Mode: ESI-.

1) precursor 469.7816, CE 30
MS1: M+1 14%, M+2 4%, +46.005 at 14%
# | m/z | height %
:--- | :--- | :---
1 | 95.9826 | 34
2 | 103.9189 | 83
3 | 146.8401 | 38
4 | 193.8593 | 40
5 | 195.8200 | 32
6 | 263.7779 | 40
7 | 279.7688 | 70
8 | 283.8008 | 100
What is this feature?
Reads as inorganic or metal-containing ion. It comes off at 3435 s.

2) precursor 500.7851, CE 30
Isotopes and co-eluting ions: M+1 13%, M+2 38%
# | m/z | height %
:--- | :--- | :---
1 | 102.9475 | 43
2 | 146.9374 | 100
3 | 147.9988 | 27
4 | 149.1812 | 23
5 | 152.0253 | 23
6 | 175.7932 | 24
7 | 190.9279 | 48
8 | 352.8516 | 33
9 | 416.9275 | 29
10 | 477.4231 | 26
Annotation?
Reads as inorganic or metal-containing ion. It comes off at 3437 s.

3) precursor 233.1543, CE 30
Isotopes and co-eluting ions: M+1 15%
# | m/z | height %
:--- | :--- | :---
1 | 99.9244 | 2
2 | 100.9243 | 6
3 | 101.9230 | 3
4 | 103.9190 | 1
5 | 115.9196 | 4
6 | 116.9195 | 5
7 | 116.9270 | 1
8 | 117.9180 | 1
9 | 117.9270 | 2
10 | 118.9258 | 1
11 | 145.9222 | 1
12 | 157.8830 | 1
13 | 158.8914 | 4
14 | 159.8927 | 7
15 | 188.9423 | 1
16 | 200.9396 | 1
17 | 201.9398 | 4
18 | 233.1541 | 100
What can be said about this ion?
Reads as inorganic or metal-containing ion. It comes off at 3440 s.

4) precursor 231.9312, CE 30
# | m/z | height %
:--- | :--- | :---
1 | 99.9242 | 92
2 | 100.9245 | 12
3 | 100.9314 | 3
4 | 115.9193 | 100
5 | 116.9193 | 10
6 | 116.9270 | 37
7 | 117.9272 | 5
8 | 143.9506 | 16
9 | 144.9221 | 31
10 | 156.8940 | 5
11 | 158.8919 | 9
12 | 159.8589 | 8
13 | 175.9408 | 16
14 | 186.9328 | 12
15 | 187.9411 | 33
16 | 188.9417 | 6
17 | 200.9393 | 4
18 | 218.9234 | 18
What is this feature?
Reads as inorganic or metal-containing ion. It comes off at 3445 s.

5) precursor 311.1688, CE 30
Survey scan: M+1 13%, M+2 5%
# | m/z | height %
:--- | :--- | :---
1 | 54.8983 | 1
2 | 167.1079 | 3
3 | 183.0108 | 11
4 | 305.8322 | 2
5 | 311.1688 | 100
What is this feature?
Ion formula probably C17H27O3S-. It comes off at 3445 s.

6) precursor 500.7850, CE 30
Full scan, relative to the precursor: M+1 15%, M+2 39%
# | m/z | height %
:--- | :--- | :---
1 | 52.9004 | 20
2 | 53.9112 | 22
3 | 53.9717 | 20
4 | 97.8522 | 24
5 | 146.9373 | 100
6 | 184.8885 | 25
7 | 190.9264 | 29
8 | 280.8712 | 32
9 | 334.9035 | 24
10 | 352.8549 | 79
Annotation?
Reads as inorganic or metal-containing ion. It comes off at 3453 s.

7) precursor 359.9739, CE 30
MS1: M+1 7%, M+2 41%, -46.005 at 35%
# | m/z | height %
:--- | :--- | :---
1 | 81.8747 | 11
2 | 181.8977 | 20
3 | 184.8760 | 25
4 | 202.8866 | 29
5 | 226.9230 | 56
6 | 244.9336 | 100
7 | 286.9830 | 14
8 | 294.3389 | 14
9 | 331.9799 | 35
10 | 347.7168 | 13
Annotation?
Reads as inorganic or metal-containing ion. It comes off at 3457 s.

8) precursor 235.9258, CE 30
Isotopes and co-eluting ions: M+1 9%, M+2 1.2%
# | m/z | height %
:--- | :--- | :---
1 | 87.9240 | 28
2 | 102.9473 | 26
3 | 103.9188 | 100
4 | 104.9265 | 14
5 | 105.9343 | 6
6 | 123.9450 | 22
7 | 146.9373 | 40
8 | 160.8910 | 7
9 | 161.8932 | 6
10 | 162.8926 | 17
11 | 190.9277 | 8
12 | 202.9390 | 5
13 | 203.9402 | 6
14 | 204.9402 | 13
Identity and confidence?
Reads as inorganic or metal-containing ion. It comes off at 3459 s.

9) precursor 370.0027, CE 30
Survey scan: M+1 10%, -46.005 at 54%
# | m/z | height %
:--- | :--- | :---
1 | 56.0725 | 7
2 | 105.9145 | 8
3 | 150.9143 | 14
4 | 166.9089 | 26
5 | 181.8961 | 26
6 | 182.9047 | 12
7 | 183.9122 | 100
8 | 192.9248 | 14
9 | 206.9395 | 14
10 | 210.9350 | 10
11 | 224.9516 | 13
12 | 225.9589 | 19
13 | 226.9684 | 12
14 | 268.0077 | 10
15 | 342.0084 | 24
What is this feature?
Reads as inorganic or metal-containing ion. It comes off at 3464 s.

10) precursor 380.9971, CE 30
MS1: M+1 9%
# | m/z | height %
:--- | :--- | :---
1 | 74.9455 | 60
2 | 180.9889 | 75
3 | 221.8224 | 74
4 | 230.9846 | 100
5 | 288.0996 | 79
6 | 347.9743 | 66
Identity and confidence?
Reads as inorganic or metal-containing ion. It comes off at 3464 s.

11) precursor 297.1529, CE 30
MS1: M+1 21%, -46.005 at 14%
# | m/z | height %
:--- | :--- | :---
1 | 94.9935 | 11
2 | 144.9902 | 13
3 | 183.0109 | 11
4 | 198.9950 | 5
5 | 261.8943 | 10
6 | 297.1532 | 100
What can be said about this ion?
Ion formula probably C16H25O3S-. It comes off at 3467 s.

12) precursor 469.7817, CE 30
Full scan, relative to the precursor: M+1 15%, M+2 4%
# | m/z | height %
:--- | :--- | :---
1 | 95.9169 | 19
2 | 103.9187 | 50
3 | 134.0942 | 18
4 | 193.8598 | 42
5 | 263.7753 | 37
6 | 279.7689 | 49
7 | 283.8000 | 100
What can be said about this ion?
Reads as inorganic or metal-containing ion. It comes off at 3468 s.

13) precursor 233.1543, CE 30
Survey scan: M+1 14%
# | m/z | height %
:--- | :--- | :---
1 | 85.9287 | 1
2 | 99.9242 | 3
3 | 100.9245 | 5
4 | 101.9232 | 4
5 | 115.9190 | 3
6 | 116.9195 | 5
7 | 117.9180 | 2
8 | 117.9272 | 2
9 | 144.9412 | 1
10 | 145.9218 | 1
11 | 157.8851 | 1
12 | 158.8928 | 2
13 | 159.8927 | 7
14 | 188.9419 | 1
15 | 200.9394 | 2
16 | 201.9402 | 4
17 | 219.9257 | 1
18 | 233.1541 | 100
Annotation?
Reads as inorganic or metal-containing ion. It comes off at 3473 s.

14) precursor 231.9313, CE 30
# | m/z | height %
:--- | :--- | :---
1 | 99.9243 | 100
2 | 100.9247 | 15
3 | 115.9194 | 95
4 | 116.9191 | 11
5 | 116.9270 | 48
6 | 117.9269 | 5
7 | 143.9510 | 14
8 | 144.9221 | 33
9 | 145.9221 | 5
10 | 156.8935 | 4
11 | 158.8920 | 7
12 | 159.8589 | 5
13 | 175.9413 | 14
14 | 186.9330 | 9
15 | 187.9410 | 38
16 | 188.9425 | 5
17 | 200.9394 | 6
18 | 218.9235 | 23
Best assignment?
Reads as inorganic or metal-containing ion. It comes off at 3478 s.

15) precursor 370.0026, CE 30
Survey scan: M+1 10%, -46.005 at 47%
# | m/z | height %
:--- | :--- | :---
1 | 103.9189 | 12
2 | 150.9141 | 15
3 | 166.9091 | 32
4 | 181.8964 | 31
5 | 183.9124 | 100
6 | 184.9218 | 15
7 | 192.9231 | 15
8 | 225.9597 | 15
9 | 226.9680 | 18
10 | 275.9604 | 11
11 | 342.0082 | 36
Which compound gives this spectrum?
Reads as inorganic or metal-containing ion. It comes off at 3480 s.

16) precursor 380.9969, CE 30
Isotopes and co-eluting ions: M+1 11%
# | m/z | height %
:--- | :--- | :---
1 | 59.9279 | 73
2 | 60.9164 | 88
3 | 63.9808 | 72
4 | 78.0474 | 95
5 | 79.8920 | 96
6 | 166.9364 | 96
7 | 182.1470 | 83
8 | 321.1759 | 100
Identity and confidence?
Reads as inorganic or metal-containing ion. It comes off at 3481 s.

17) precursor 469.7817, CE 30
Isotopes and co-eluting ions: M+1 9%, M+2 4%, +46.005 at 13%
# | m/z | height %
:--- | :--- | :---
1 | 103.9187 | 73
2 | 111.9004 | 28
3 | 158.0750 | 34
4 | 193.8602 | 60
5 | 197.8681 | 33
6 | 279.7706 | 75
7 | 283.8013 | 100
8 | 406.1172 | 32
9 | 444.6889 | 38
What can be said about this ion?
Reads as inorganic or metal-containing ion. It comes off at 3484 s.

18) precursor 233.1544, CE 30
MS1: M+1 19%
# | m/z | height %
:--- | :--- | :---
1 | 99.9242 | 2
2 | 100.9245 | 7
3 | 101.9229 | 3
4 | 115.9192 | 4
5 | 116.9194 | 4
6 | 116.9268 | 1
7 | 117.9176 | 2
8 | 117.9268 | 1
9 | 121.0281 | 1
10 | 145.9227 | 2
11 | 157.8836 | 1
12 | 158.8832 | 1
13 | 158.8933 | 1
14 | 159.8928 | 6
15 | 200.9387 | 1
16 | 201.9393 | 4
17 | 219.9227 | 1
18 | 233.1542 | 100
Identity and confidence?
Reads as inorganic or metal-containing ion. It comes off at 3489 s.

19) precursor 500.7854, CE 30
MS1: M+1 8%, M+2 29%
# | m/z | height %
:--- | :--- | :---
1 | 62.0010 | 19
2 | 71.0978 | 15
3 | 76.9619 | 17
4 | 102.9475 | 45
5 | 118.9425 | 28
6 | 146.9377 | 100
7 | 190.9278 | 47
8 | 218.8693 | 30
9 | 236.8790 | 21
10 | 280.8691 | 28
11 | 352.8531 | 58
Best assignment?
Reads as inorganic or metal-containing ion. It comes off at 3490 s.

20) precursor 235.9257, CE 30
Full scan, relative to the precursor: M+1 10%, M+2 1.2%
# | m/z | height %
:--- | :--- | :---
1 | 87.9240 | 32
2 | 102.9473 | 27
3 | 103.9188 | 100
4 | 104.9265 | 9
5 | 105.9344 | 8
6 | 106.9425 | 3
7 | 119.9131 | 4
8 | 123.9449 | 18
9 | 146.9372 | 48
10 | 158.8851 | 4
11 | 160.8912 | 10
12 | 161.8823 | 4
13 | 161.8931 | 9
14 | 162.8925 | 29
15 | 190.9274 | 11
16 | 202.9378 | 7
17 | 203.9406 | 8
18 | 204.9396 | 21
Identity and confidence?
Reads as inorganic or metal-containing ion. It comes off at 3491 s.

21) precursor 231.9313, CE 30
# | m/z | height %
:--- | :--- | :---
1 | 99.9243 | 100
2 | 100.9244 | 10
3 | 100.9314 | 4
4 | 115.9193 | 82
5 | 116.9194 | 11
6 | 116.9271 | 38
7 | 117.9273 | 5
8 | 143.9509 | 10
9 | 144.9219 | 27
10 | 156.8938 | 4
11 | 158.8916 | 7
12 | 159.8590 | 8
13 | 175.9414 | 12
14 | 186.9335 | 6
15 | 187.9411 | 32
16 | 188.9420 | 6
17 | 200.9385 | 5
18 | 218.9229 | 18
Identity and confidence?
Reads as inorganic or metal-containing ion. It comes off at 3495 s.

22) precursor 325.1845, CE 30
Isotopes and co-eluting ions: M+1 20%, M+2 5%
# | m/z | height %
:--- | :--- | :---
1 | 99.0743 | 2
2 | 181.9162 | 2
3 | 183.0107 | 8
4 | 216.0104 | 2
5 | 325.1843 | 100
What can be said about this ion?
Ion formula probably C18H29O3S-. It comes off at 3497 s.

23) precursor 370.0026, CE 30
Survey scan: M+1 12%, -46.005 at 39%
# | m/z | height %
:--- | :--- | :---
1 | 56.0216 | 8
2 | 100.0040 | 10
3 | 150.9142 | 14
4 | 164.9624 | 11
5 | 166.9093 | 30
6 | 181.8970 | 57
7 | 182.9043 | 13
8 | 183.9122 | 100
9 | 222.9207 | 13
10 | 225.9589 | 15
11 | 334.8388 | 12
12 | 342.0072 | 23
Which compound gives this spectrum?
Reads as inorganic or metal-containing ion. It comes off at 3497 s.

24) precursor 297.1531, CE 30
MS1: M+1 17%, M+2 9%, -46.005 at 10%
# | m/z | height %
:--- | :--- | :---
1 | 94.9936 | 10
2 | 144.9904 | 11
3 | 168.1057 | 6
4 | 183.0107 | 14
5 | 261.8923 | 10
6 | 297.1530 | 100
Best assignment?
Ion formula probably C16H25O3S-. It comes off at 3499 s.

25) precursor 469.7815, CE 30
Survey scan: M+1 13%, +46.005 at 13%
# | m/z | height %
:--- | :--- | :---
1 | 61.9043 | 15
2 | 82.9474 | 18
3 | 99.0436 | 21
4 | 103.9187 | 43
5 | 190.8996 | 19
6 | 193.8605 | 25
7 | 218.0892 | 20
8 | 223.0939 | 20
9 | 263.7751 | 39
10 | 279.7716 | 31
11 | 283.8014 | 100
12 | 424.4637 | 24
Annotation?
Reads as inorganic or metal-containing ion. It comes off at 3501 s.

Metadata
Organism listed for the study: Reticulitermes speratus
MS platform: Q Exactive
This injection: organism: Reticulitermes speratus; isolate: QF_MT552; tissue: Queen food
